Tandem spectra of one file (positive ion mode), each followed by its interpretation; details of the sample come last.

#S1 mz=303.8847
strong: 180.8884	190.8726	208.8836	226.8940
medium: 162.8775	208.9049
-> Likely inorganic or metal-containing ion. It comes off at 0.6 min.

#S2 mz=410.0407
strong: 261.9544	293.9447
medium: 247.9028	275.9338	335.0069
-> Likely inorganic or metal-containing ion. It comes off at 0.7 min.

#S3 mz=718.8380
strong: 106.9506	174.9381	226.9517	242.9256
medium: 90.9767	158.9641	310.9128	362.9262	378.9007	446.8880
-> Likely salt cluster ion: C10H10O20Na10K+. It comes off at 0.8 min.

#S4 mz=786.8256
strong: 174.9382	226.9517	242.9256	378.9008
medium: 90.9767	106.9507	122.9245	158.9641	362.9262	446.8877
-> Likely salt cluster ion: C11H7O18F6Na9K+. It comes off at 0.8 min.

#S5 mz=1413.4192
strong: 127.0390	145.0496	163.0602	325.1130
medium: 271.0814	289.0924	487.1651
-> Small ions: 163.0602 C6H11O5+, 145.0496 C6H9O4+, 127.0390 C6H7O3+. Possible markers: 163.0602 (hexose oxonium). It comes off at 0.8 min.

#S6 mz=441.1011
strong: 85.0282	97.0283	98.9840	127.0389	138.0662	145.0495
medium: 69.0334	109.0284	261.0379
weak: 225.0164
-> Ion C12H26O15P+, likely [M+H]+ of C12H25O15P; structure open. It comes off at 0.8 min.

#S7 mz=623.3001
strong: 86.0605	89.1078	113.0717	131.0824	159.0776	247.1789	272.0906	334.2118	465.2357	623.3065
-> Small ions: 89.1078 C4H13N2+, 86.0605 C4H8NO+. It comes off at 0.8 min.

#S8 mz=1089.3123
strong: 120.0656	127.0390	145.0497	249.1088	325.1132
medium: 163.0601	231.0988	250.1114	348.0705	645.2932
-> Small ions: 127.0390 C6H7O3+, 120.0656 C4H10NO3+. It comes off at 0.8 min.

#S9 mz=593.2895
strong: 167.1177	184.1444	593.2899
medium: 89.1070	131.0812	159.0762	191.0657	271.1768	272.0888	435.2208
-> Tentative composition C22H41N8O11+. It comes off at 0.8 min.

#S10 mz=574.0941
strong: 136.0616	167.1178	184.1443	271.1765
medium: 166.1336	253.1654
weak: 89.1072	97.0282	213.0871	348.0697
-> [M+H]+ of C16H25N5O14P2; a weak lead is COC1OC(COP(=O)(O)OP(=O)(O)OCC2OC(n3cnc4c(N)ncnc43)C(O)C2O)C(O)C1O or something close to it. This scan alone may not settle the call. It comes off at 0.9 min.

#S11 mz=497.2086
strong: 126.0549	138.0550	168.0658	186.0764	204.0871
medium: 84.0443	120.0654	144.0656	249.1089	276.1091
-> Small ions: 168.0658 C8H10NO3+, 144.0656 C6H10NO3+, 138.0550 C7H8NO2+, 126.0549 C6H8NO2+, 120.0654 C4H10NO3+. Ranked ion formulas (unconfirmed): C27H30FN2O6+ 0.14. It comes off at 0.9 min.

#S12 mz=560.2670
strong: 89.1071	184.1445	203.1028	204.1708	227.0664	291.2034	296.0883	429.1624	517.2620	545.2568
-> Neutral losses: HNCO to 517.2620. Tentative composition C22H38N7O10+. This scan alone may not settle the call. It comes off at 0.9 min.

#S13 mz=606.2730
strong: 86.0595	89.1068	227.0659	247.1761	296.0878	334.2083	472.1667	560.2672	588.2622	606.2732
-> Neutral losses: H2O to 588.2622, CH2O2 to 560.2672. Ion C23H40N7O12+, likely [M+H]+ of C23H39N7O12; structure open. It comes off at 0.9 min.
Candidates for C23H39N7O12 [M+H]+, with the chance of each: NCCCCNC(=O)C(CCCN(O)C=O)NC(=O)C(CO)NC(=O)C(NC(=O)C(CCC=O)NC=O)C(O)C(=O)O (in silico), p=14% | none of these, p=86%

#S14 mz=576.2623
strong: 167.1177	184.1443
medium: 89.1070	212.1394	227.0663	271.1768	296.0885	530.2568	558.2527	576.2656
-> Ion C22H38N7O11+, likely [M+H]+ of C22H37N7O11; structure open. This scan alone may not settle the call. It comes off at 0.9 min.

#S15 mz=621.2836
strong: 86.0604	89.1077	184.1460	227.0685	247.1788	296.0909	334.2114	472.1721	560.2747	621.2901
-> Small ions: 89.1077 C4H13N2+, 86.0604 C4H8NO+. It comes off at 0.9 min.

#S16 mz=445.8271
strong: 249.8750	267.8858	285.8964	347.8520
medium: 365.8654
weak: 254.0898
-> Likely inorganic or metal-containing ion. It comes off at 1.0 min.

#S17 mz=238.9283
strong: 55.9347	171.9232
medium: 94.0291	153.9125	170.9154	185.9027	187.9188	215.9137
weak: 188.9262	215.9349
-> Likely inorganic or metal-containing ion. It comes off at 1.0 min.

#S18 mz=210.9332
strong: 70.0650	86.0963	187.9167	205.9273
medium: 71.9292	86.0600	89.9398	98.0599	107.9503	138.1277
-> Unknown. It comes off at 1.0 min.

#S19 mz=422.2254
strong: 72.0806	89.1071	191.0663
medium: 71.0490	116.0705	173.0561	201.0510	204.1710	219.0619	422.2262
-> Ion C16H32N5O8+, likely [M+H]+ of C16H31N5O8; structure open. It comes off at 1.0 min.

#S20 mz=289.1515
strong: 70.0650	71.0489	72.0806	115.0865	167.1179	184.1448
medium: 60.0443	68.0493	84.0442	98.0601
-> Small ions: 167.1179 C9H15N2O+, 115.0865 C5H11N2O+, 72.0806 C4H10N+, 71.0489 C4H7O+, 70.0650 C4H8N+. Possible markers: 70.0650 (proline immonium). Ranked ion formulas (unconfirmed): C11H21N4O5+ 0.56. If right, neutral C11H20N4O5, [M+H]+. It comes off at 1.0 min.

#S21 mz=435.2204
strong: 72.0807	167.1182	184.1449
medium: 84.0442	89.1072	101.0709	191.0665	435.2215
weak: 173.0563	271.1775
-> Small ions: 167.1182 C9H15N2O+, 101.0709 C4H9N2O+, 89.1072 C4H13N2+, 84.0442 C4H6NO+, 72.0807 C4H10N+. Ranked ion formulas (unconfirmed): C16H31N6O8+ 0.16. It comes off at 1.1 min.

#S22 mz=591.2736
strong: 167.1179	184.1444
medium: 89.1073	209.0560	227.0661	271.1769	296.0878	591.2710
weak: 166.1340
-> Small ions: 167.1179 C9H15N2O+, 89.1073 C4H13N2+. It comes off at 1.1 min.

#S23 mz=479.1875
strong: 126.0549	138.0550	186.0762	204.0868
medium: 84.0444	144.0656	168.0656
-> [M+H-H2O]+ of C19H32N2O13; probably (NAG)(NAM)-None, CC(=O)NC1C(OC2C(CO)OC(O)C(NC(C)=O)C2OC(C)C(=O)O)OC(CO)C(O)C1O or a near isomer. It comes off at 1.1 min.
Candidates, with the chance of each: (NAG)(NAM)-None, CC(=O)NC1C(OC2C(CO)OC(O)C(NC(C)=O)C2OC(C)C(=O)O)OC(CO)C(O)C1O as [M+H-H2O]+, p=48% | (NAG)(anNAM)-None, CC(=O)NC1C(OC2C3COC(O3)C(NC(C)=O)C2OC(C)C(=O)O)OC(CO)C(O)C1O as [M+H]+, p=7% | beta-MurNAc-(1->4)-GlcpNAc, CC(=O)NC1C(O)OC(CO)C(OC2OC(CO)C(O)C(OC(C)C(=O)O)C2NC(C)=O)C1O as [M+H-H2O]+, p=7% | CC(=O)NC1C(OC(=O)C(C)OC2C(O)C(CO)OC(O)C2NC(C)=O)OC(CO)C(O)C1O as [M+H-H2O]+, p=3% | none of these, p=35%

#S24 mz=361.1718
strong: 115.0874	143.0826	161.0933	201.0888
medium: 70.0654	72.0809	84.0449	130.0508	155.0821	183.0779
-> [M+H]+ of C14H24N4O7; a weak lead is Val-Glu-Asn, CC(C)C(N)C(=O)NC(CCC(=O)O)C(=O)NC(CC(N)=O)C(=O)O or something close to it. This scan alone may not settle the call. It comes off at 1.1 min.
Candidates for C14H24N4O7 [M+H]+, with the chance of each: Val-Glu-Asn, CC(C)C(N)C(=O)NC(CCC(=O)O)C(=O)NC(CC(N)=O)C(=O)O, p=14% | none of these, p=86%

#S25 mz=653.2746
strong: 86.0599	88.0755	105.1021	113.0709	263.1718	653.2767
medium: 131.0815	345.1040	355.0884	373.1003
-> Small ions: 131.0815 C5H11N2O2+, 113.0709 C5H9N2O+, 105.1021 C4H13N2O+, 88.0755 C4H10NO+, 86.0599 C4H8NO+. Ranked ion formulas (unconfirmed): C31H45N2O11S+ 0.43. It comes off at 1.1 min.

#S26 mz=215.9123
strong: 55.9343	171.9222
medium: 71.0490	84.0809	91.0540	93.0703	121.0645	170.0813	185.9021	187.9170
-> Likely inorganic or metal-containing ion. It comes off at 1.2 min.

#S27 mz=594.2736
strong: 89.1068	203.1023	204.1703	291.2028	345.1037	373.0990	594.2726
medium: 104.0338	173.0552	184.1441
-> Small ions: 173.0552 C6H9N2O4+, 104.0338 C3H6NO3+, 89.1068 C4H13N2+. It comes off at 1.2 min.

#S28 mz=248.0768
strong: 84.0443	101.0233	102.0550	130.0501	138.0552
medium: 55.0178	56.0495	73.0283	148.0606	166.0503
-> Tentatively N(2)-Succinylglutamate, O=C(O)CCC(=O)NC(CCC(=O)O)C(=O)O (C9H13NO7, [M+H]+). It comes off at 1.2 min.
Candidates for C9H13NO7 [M+H]+, with the chance of each: N(2)-Succinylglutamate, O=C(O)CCC(=O)NC(CCC(=O)O)C(=O)O, p=64% | none of these, p=36%

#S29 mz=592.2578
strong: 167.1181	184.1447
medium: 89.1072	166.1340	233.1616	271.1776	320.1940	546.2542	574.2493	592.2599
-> Small ions: 167.1181 C9H15N2O+, 89.1072 C4H13N2+. It comes off at 1.2 min.

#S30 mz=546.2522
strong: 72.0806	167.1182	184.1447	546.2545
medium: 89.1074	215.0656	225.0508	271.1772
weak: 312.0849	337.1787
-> Small ions: 167.1182 C9H15N2O+, 89.1074 C4H13N2+, 72.0806 C4H10N+. It comes off at 1.2 min.

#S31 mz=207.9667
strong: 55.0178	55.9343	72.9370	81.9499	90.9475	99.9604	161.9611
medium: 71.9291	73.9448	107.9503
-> Likely inorganic or metal-containing ion. It comes off at 1.2 min.

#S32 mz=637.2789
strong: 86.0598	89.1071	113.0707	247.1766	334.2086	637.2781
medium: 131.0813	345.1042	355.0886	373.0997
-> [M+H]+ of C23H40N8O13; a weak lead is Malleobactin A, NCCCCNC(=O)C(CCCN(O)C=O)NC(=O)C(CO)NC(=O)C(NC(=O)C(CCC[N+](=O)[O-])NC=O)C(O)C(=O)O or something close to it. Class: Carboxylic acids and derivatives. It comes off at 1.2 min.
Candidates for C23H40N8O13 [M+H]+, with the chance of each: Malleobactin A, NCCCCNC(=O)C(CCCN(O)C=O)NC(=O)C(CO)NC(=O)C(NC(=O)C(CCC[N+](=O)[O-])NC=O)C(O)C(=O)O, p=37% | none of these, p=63%

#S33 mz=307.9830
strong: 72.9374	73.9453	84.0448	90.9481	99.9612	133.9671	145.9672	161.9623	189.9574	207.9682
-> Likely inorganic or metal-containing ion. It comes off at 1.2 min.

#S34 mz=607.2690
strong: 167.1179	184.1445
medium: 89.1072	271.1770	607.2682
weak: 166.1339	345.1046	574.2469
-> Small ions: 167.1179 C9H15N2O+, 89.1072 C4H13N2+. It comes off at 1.3 min.

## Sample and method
Sample origin: Burkholderia
Mass spectrometer: Orbitrap ID-X
Extract: methanol pellet extraction
Method: Orbitrap ID-X LC-MS/MS
Study: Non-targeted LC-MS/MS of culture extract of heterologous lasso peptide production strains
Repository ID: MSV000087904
